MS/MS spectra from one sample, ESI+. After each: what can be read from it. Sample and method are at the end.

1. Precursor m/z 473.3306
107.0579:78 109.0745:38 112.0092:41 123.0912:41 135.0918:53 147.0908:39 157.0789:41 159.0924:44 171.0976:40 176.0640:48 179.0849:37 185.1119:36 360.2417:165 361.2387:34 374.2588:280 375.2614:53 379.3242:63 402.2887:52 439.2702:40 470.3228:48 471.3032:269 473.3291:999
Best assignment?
By mass alone: 147.0908 C9H11N2+, 135.0918 C8H11N2+, 123.0912 C7H11N2+. No confident formula. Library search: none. Observed at 342 s.

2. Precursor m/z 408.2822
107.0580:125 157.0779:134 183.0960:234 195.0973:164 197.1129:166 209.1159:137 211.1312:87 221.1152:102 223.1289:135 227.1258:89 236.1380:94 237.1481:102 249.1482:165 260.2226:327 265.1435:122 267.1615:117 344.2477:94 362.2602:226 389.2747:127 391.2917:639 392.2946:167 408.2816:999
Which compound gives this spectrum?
No confident formula. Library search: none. Observed at 299 s.

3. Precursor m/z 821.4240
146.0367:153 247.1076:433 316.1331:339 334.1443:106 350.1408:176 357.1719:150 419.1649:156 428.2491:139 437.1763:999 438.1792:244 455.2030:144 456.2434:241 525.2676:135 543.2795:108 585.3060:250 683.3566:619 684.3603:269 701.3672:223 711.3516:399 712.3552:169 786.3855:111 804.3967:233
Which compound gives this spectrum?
Neutral losses: NH3 to 804.3967, H2O + NH3 to 786.3855. No confident formula. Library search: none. Observed at 258 s.

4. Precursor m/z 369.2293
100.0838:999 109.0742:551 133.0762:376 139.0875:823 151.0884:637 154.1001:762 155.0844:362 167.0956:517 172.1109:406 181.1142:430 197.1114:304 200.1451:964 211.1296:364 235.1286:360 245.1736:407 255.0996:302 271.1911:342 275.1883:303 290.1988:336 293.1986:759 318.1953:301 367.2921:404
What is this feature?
By mass alone: 139.0875 C7H11N2O+, 133.0762 C8H9N2+. No confident formula. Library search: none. Observed at 235 s.

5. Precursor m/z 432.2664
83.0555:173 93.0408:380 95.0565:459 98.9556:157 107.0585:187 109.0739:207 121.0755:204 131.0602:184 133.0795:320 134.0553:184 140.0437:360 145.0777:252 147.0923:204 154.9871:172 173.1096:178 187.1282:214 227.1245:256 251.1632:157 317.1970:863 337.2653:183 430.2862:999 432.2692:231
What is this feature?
By mass alone: 131.0602 C8H7N2+, 121.0755 C7H9N2+. No confident formula. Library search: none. Observed at 318 s.

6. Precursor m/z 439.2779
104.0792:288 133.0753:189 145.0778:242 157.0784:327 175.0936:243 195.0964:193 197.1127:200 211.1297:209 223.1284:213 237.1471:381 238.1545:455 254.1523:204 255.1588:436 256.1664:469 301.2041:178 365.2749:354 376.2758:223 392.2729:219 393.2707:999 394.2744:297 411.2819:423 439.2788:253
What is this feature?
Neutral losses: CO to 411.2819, CH2O2 to 393.2707, C2H2O3 to 365.2749. By mass alone: 133.0753 C8H9N2+. No confident formula. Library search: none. Observed at 301 s.

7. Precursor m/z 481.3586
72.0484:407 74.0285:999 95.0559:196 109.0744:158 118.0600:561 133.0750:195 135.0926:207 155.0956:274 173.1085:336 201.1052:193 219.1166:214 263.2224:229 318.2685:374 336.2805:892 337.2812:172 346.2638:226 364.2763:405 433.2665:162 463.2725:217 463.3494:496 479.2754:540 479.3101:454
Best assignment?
No confident formula. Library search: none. Observed at 333 s.

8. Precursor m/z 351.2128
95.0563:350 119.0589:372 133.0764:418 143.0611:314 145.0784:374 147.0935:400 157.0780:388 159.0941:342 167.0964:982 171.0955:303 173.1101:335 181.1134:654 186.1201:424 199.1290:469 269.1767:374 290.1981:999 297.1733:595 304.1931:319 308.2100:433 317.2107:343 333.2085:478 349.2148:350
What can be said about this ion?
By mass alone: 133.0764 C8H9N2+. No confident formula. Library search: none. Observed at 234 s.

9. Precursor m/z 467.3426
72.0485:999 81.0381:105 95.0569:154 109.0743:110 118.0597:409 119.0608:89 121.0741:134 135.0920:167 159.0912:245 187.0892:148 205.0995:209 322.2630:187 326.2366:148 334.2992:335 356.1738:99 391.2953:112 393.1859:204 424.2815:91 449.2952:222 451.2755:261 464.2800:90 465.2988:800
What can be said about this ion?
By mass alone: 159.0912 C10H11N2+, 135.0920 C8H11N2+. Often a marker: 159.0912 (tryptophan immonium); isomers are possible. No confident formula. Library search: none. Observed at 328 s.

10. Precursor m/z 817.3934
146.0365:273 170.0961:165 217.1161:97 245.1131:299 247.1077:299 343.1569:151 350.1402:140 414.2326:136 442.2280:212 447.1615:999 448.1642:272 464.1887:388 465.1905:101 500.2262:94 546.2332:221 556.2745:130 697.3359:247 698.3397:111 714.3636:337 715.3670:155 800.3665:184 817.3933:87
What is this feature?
Neutral losses: NH3 to 800.3665. By mass alone: 170.0961 C12H12N+. No confident formula. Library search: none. Observed at 244 s.

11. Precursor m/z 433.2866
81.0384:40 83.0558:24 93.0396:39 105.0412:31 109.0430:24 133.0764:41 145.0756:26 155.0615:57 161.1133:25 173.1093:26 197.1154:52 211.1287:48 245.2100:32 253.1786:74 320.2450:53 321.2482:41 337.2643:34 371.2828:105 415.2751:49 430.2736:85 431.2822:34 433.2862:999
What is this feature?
Neutral losses: H2O to 415.2751. By mass alone: 145.0756 C9H9N2+, 133.0764 C8H9N2+. No confident formula. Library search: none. Observed at 361 s.

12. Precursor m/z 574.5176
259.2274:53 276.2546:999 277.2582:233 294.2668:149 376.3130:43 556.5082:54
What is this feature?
Ranked ion formulas (unconfirmed): C37H68NO3+ (score 0.71, explains 39%). The first would be C37H67NO3 as [M+H]+. Under C37H68NO3+: fragments: 556.5082 C37H66NO2+, 276.2546 C15H34NO3+, 259.2274 C15H31O3+. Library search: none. Observed at 457 s.

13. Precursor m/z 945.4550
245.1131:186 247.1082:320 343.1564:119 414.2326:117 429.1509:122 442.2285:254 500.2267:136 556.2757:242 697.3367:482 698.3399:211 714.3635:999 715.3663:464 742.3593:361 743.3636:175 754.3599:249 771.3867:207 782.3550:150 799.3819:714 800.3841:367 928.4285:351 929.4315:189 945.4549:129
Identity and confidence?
Neutral losses: NH3 to 928.4285. No confident formula. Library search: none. Observed at 235 s.

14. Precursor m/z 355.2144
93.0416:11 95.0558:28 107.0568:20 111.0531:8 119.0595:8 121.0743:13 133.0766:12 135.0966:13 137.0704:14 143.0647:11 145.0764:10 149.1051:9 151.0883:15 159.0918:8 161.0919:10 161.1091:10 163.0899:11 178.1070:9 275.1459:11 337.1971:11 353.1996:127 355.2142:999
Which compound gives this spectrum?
By mass alone: 159.0918 C10H11N2+, 145.0764 C9H9N2+, 119.0595 C7H7N2+. No confident formula. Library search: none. Observed at 333 s.

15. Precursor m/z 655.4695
139.0874:57[C7H11N2O+] 261.2068:93[C14H29O4+] 279.2178:72[C14H31O5+] 282.2657:62 303.1947:380[C19H27O3+] 304.1982:70 317.2008:53[C22H25N2+] 321.1716:884[C21H23NO2+•] 322.1759:227 333.1938:215[C19H27NO4+•] 334.1967:65 335.2065:94 336.2114:74 337.2242:78 339.1830:999[C21H25NO3+•] 340.1866:225 349.1656:51[C19H25O6+] 367.1706:57 377.2358:486[C25H31NO2+•] 378.2384:116 653.4141:44 655.4692:49[C39H63N2O6+ precursor]
Identity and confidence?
Ion formula probably C39H63N2O6+. Observed at 287 s.

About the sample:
Organism or sample type: Clitopilus prunulus
Mass spectrometer: impact HD
Setting: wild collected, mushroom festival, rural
Extract: methanol
Material: mushroom fruiting body tissue
Project: Mount Pisgah Mushrooms 2019 Samples
Tags: Mushrooms, Mount Pisgah
MassIVE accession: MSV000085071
